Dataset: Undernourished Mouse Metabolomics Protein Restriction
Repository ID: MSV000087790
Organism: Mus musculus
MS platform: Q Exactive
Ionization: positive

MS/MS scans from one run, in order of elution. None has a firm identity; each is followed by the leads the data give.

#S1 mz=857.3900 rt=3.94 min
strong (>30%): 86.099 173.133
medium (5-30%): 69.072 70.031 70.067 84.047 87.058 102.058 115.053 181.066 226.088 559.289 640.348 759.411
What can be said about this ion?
Ion formula probably C36H57N8O16+. This ion alone may not settle the call. Some main peaks are unassigned, so the spectrum may be mixed.

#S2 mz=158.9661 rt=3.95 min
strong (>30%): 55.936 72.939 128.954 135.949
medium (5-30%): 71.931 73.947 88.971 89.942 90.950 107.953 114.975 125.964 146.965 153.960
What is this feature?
Likely inorganic or metal-containing ion. Confidence 0.80.

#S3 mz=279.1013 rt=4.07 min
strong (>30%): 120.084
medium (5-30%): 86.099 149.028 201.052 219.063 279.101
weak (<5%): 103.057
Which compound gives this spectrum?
Ion formula probably C10H19N2O5S+. The call may need more than this one scan. Confidence 0.78.
Chance of each structure for C10H18N2O5S [M+H]+: Met-Glu, CSCCC(N)C(=O)NC(CCC(=O)O)C(=O)O: 0.37; none of these: 0.63
Peaks: m/z 103.057 C5H11S+; m/z 120.084 C5H14NS+; m/z 149.028 C5H9O3S+; m/z 279.101 C10H19N2O5S+ (precursor)

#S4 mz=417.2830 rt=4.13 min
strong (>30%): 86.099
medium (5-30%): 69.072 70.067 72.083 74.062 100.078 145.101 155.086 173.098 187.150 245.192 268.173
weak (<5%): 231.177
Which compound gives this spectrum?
Fragments with one fitting formula: 155.086 C12H11+, 145.101 C11H13+.

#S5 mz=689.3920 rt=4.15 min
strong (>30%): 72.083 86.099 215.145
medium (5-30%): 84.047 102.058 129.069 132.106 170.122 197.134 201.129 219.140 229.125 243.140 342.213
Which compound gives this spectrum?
Fragments with one fitting formula: 129.069 C10H9+.

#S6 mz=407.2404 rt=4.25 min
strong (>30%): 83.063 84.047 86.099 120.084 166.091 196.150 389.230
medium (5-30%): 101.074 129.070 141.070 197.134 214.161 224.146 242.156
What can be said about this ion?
Precursor loses H2O to 389.230. Fragments with one fitting formula: 141.070 C11H9+, 129.070 C10H9+.

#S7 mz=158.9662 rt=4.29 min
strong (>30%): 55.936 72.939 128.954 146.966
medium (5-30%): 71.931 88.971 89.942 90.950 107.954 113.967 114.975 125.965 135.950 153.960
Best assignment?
Likely inorganic or metal-containing ion. Confidence 0.80.

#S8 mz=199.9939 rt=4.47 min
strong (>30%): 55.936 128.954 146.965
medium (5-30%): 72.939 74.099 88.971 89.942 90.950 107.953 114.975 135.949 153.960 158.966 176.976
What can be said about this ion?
Likely inorganic or metal-containing ion. Confidence 0.80.
